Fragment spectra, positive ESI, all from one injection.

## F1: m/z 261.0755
S (over 40%): m/z 221.0444 [C11H9O5+],243.0651 [C14H11O4+]
M (10 to 40%): m/z 158.0600
W (up to 10%): m/z 130.0653,146.0601,157.0759,173.0709,174.0549,175.0870,201.0662,202.0498,203.0335,219.0766,261.0749 [precursor]
Call: Likely formula C14H12O5 ([M+H]+, ion C14H13O5+). (p = 0.72). Elutes at 4.3 min.
Structure candidates, most likely first: 2-Methoxystypandrone, COC1=CC(=O)c2c(cc(C)c(C(C)=O)c2O)C1=O as [M+H]+ (26%); Citreoisocoumarin, CC(=O)CC(O)Cc1cc2cc(O)cc(O)c2c(=O)o1 as [M+H-H2O]+ (5%); none of these (69%)

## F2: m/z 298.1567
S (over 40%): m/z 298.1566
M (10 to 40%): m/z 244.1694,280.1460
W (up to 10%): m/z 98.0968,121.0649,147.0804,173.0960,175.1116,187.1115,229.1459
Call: Neutral losses: H2O to 280.1460. By mass alone: 121.0649 C8H9O+, 98.0968 C6H12N+. Tentative formulas, best first: C16H25ClNO2+ 0.41. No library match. Elutes at 4.2 min.

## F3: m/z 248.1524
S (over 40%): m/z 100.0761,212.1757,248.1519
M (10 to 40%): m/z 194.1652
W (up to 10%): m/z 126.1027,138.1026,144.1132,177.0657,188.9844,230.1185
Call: Neutral losses: HCl to 212.1757. By mass alone: 100.0761 C5H10NO+. Tentative formulas, best first: C11H23ClN3O+ 0.09. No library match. Elutes at 4.3 min.

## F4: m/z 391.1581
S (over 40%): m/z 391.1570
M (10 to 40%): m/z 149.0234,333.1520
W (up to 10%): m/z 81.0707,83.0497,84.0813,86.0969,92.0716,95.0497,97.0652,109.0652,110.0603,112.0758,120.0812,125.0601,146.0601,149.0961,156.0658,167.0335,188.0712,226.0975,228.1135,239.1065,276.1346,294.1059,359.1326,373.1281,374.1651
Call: By mass alone: 120.0812 C8H10N+, 86.0969 C5H12N+, 84.0813 C5H10N+. No formula scored well. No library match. Elutes at 4.2 min.

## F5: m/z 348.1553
S (over 40%): m/z 157.0760 [C10H9N2+],219.0763 [C11H11N2O3+],312.2273
M (10 to 40%): m/z 84.0814 [C5H10N+],101.1078 [C5H13N2+],112.0760 [C6H10NO+],120.0811 [C8H10N+],145.0759 [C9H9N2+],146.0602 [C9H8NO+],158.0600 [C10H8NO+],173.0711 [C10H9N2O+],257.9405,331.1281
W (up to 10%): m/z 86.0971 [C5H12N+],99.0446 [C5H7O2+],113.0797,129.1026 [C6H13N2O+],130.0655 [C9H8N+],136.0622,169.0867 [C9H13O3+],173.0947,174.0551 [C10H8NO2+],201.0665 [C11H9N2O2+],202.0503 [C11H8NO3+],286.1552 [C16H20N3O2+],295.1538,330.1389,330.1742
Call: Likely formula C17H21N3O5 ([M+H]+, ion C17H22N3O5+). (p = 0.84). Elutes at 4.3 min.

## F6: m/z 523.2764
S (over 40%): m/z 115.0869 [C5H11N2O+]
M (10 to 40%): m/z 107.0494 [C7H7O+],120.0810 [C8H10N+],135.0441 [C8H7O2+],184.0967 [C9H14NO3+],244.1184 [C11H18NO5+],263.1387,280.1650,446.2278,505.2641
W (up to 10%): m/z 79.0549 [C6H7+],84.0814 [C5H10N+],86.0971 [C5H12N+],91.0546,91.9482,95.0495 [C6H7O+],109.0651,112.0761 [C6H10NO+],116.0711,133.0974,142.0861 [C7H12NO2+],152.0708 [C8H10NO2+],166.0865 [C9H12NO2+],167.0708,170.0817 [C8H12NO3+],212.1644,226.1084 [C11H16NO4+],234.0644
Call: Likely formula C25H38N4O8 ([M+H]+, ion C25H39N4O8+). A better scan would help confirm this. (p = 0.75). Elutes at 4.2 min.

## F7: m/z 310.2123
S (over 40%): m/z 242.1498 [C11H20N3O3+],310.2122 [precursor]
M (10 to 40%): m/z 84.0562 [C3H6N3+],158.0924 [C6H12N3O2+]
W (up to 10%): m/z 75.0447 [C3H7O2+],81.0703,84.0811,85.0287,86.0968,87.0446 [C4H7O2+],98.0603,99.0443,110.0603,121.0497,124.0758 [C7H10NO+],126.1023,140.0704,144.1131 [C6H14N3O+],150.1023,152.0709,154.0859 [C8H12NO2+],155.0697,155.0899,157.0494,168.1129,207.0855,224.1394 [C11H18N3O2+],226.1548 [C11H20N3O2+]
Call: Tentative composition C16H28N3O3+. (p = 0.90). Elutes at 4.1 min.

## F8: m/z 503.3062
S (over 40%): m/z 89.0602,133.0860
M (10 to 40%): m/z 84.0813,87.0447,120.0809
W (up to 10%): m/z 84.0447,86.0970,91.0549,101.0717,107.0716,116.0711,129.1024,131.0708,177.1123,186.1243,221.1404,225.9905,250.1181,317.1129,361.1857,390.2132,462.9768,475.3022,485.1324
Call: By mass alone: 133.0860 C6H13O3+, 129.1024 C6H13N2O+, 120.0809 C8H10N+, 89.0602 C4H9O2+, 87.0447 C4H7O2+, 86.0970 C5H12N+, 84.0813 C5H10N+. Commonly read as 133.0860 (polyethylene glycol unit), 120.0809 (phenylalanine immonium), 89.0602 (polyethylene glycol unit), though other structures fit. No formula scored well. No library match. Elutes at 4.3 min.

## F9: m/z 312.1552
S (over 40%): m/z 116.0709 [C5H10NO2+],169.0971 [C8H13N2O2+]
M (10 to 40%): m/z 115.0504 [C4H7N2O2+],312.1561 [precursor]
W (up to 10%): m/z 84.0813,85.0654,86.0970,87.0446 [C4H7O2+],98.0969,101.0601 [C5H9O2+],102.0919,103.0396,127.0755,131.0702,139.0499,141.1022,149.1077,160.1080,186.9863,187.9893,191.1179,207.1124,209.1280,222.1609,244.1657,277.1063,277.1418,294.1780
Call: Likely formula C14H21N3O5 ([M+H]+, ion C14H22N3O5+). (p = 0.89). Elutes at 4.3 min.

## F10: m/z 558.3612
S (over 40%): m/z 185.1285 [C9H17N2O2+],284.1969 [C14H26N3O3+]
M (10 to 40%): m/z 86.0970 [C5H12N+],115.0867 [C5H11N2O+],157.1335 [C8H17N2O+],159.0764 [C6H11N2O3+],171.1490 [C9H19N2O+],176.1028 [C6H14N3O3+],239.1753 [C13H23N2O2+],258.1452 [C11H20N3O4+],275.1716 [C11H23N4O4+],355.2698 [C16H33N7O2+•],383.2648,558.3572 [precursor]
W (up to 10%): m/z 116.0713 [C5H10NO2+],120.0812 [C8H10N+],133.0973 [C5H13N2O2+],143.1180 [C7H15N2O+],171.1132 [C8H15N2O2+],199.1448 [C10H19N2O2+],214.1557 [C10H20N3O2+],232.1665 [C10H22N3O3+],270.1821 [C13H24N3O3+],331.2348 [C15H31N4O4+],374.2393 [C16H32N5O5+],497.3412,515.3555 [C24H47N6O6+],541.3345 [C25H45N6O7+]
Call: Tentative composition C25H48N7O7+. (p = 0.54). Elutes at 4.2 min.

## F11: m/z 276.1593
S (over 40%): m/z 276.1595 [precursor]
M (10 to 40%): m/z 174.0912 [C11H12NO+],202.1225 [C13H16NO+]
W (up to 10%): m/z 84.0812 [C5H10N+],120.0441 [C7H6NO+],120.0806 [C8H10N+],126.1027,130.0651 [C9H8N+],158.0965 [C11H12N+],188.1068 [C12H14NO+],189.1143 [C12H15NO+•],190.0646,202.0863 [C12H12NO2+],203.1302,205.1221 [C13H17O2+],216.1380 [C14H18NO+],217.1469,223.1334 [C13H19O3+],230.1165,230.1907,232.1330 [C14H18NO2+],241.1425,246.1121 [C14H16NO3+],247.1190,248.1289 [C14H18NO3+],258.1118,258.1317,274.1435
Call: Likely formula C16H21NO3 ([M+H]+, ion C16H22NO3+). (p = 0.72). Elutes at 4.2 min.

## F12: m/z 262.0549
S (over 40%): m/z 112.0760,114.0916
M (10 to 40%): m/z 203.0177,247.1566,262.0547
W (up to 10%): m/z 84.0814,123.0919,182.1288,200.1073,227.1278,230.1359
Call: Tentative formulas, best first: C9H12NO8+ 0.15. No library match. Elutes at 4.1 min.

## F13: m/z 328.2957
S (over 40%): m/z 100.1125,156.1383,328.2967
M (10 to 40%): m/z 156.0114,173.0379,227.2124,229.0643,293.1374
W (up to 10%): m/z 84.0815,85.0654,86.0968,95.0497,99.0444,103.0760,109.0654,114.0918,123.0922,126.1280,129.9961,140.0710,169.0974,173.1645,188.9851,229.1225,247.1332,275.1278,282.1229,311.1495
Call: By mass alone: 156.1383 C9H18NO+, 126.1280 C8H16N+, 123.0922 C7H11N2+, 114.0918 C6H12NO+, 109.0654 C7H9O+, 103.0760 C5H11O2+, 100.1125 C6H14N+, 99.0444 C5H7O2+, 95.0497 C6H7O+, 86.0968 C5H12N+, 85.0654 C5H9O+, 84.0815 C5H10N+. Commonly read as 86.0968 (leucine or isoleucine immonium), though other structures fit. No formula scored well. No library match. Elutes at 4.4 min.

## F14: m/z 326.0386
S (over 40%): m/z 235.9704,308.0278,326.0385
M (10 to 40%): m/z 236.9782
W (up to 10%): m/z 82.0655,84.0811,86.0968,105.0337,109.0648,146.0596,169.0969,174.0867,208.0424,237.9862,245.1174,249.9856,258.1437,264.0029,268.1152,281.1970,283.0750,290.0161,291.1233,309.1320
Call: Neutral losses: H2O to 308.0278. Tentative formulas, best first: C8H13N3O9P+ 0.61; C10H13KN3O7+ 0.35. If right, neutral C8H12N3O9P, [M+H]+. Under C8H13N3O9P+: peaks explained: 308.0278 C8H11N3O8P+, 237.9862 C4H5N3O7P+, 235.9704 C4H3N3O7P+. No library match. Elutes at 4.2 min.

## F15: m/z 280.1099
S (over 40%): m/z 244.1332 [C15H18NO2+],280.1092 [precursor]
M (10 to 40%): m/z 173.0834 [C11H11NO+•]
W (up to 10%): m/z 174.0909,262.1046
Call: Likely formula C15H18ClNO2 ([M+H]+, ion C15H19ClNO2+). (p = 0.78). Elutes at 4.5 min.

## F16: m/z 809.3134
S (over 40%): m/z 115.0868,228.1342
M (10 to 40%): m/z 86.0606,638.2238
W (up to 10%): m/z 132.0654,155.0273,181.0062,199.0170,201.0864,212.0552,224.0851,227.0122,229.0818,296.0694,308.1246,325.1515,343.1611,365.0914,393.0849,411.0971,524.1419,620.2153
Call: By mass alone: 115.0868 C5H11N2O+, 86.0606 C4H8NO+. No formula scored well. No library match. Elutes at 4.3 min.

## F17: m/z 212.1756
S (over 40%): m/z 144.1131 [C6H14N3O+],212.1759 [precursor]
M (10 to 40%): m/z 102.0918 [C5H12NO+],128.1184 [C6H14N3+]
W (up to 10%): m/z 84.0449,84.0813 [C5H10N+],85.0653 [C5H9O+],86.0970 [C5H12N+],94.0656,107.0860,109.0652,120.0890,124.0760 [C7H10NO+],126.0551,126.1027 [C6H12N3+],129.1022,138.0910 [C8H12NO+],148.0845,150.0912,151.0755,152.0708,154.0946,166.0947,166.1229 [C10H16NO+],180.0654,194.0277,194.0816,194.1163
Call: Tentative composition C11H22N3O+. (p = 0.60). Elutes at 4.1 min.

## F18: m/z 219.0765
S (over 40%): m/z 147.0553 [C8H7N2O+],219.0774 [precursor]
M (10 to 40%): m/z 119.0858 [C9H11+],145.1014,159.1167,162.0914,173.0957
W (up to 10%): m/z 91.0547 [C7H7+],93.0705 [C7H9+],105.0704 [C8H9+],107.0862 [C8H11+],117.0705 [C9H9+],131.0857 [C10H11+],133.1015,135.1170,145.0654 [C10H9O+],149.0964,159.0808,161.0954,173.1326,175.1126,177.0919,187.0507 [C10H7N2O2+],191.1069,201.0662 [C11H9N2O2+],201.0924,201.1284,205.0607 [C10H9N2O3+]
Call: Tentatively O=C(O)CCn1cnc2ccccc2c1=O or a related isomer (C11H10N2O3, [M+H]+). (p = 0.51). Elutes at 4.2 min.
Structure candidates for C11H10N2O3 [M+H]+, most likely first: O=C(O)CCn1cnc2ccccc2c1=O (13%); 2-(4-oxoquinazolin-3(4H)-yl)propanoic acid, CC(C(=O)O)n1cnc2ccccc2c1=O (3%); none of these (84%)

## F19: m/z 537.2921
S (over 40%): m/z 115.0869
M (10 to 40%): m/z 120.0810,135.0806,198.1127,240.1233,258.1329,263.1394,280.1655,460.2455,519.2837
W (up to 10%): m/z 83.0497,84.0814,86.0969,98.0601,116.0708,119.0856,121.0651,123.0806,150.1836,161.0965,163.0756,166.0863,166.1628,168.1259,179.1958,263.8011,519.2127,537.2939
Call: Neutral losses: H2O to 519.2837. By mass alone: 135.0806 C9H11O+, 121.0651 C8H9O+, 120.0810 C8H10N+, 116.0708 C5H10NO2+, 115.0869 C5H11N2O+, 86.0969 C5H12N+, 84.0814 C5H10N+. Tentative formulas, best first: C26H41N4O8+ 0.40. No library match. Elutes at 4.2 min.

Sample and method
Source given for the study: environmental samples
MS platform: Q Exactive
Preparation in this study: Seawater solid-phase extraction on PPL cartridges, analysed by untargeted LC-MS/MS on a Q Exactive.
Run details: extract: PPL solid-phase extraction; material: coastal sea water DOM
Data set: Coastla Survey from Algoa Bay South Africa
Tags: DOM, South Africa, Algoa Bay, Environmental Metabolomics, NTS
Repository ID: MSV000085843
